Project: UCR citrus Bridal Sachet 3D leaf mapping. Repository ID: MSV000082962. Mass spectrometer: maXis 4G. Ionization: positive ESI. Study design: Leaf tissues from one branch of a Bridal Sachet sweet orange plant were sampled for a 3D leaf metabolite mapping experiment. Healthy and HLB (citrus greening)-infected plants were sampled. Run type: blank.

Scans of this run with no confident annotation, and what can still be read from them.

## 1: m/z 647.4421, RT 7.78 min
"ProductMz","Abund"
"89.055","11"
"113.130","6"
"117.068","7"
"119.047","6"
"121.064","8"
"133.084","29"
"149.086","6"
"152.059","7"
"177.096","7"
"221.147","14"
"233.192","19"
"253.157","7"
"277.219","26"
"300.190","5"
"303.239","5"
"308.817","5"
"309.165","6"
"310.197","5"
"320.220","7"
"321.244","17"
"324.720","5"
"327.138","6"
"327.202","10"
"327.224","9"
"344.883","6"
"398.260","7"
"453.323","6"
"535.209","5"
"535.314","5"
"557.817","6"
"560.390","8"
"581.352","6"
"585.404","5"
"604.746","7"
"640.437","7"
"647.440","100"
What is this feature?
Tentative composition C34H63O11+. This scan alone may not settle the call.

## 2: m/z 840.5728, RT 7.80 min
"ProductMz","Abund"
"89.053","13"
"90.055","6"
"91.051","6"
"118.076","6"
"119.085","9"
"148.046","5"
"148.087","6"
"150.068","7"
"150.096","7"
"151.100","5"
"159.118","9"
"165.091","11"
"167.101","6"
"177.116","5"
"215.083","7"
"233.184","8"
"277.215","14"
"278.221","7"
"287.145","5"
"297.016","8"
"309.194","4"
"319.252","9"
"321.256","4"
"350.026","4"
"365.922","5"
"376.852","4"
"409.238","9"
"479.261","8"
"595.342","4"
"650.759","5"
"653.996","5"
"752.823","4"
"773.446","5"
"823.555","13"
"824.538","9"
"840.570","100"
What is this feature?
The ion is C42H82NO15+. This scan alone may not settle the call.

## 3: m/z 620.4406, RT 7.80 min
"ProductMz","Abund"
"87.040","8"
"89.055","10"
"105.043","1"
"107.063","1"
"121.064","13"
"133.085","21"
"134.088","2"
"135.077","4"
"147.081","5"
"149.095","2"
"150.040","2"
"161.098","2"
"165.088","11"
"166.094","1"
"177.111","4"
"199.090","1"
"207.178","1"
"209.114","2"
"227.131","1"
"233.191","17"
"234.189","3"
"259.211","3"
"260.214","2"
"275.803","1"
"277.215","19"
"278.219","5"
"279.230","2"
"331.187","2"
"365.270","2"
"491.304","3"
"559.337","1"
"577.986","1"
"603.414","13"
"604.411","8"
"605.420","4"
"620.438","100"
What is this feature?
Neutral losses: NH3 to 603.414. Fragments: 331.187 C20H27O4+, 279.230 C18H31O2+, 150.040 C4H8NO5+, 149.095 C10H13O+. Tentatively Igepal CA, CC(C)(C)CC(C)(C)c1ccc(OCCOCCOCCOCCOCCOCCOCCOCCOCCO)cc1 (C32H58O10, [M+NH4]+). Class: Benzene and substituted derivatives.
Ranked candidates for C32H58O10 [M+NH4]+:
- 0.55 Igepal CA, CC(C)(C)CC(C)(C)c1ccc(OCCOCCOCCOCCOCCOCCOCCOCCOCCO)cc1
- 0.13 CCCCCCCCc1ccc(OCCOCCOCCOCCOCCOCCOCCOCCOCCO)cc1
- 0.32 none of these
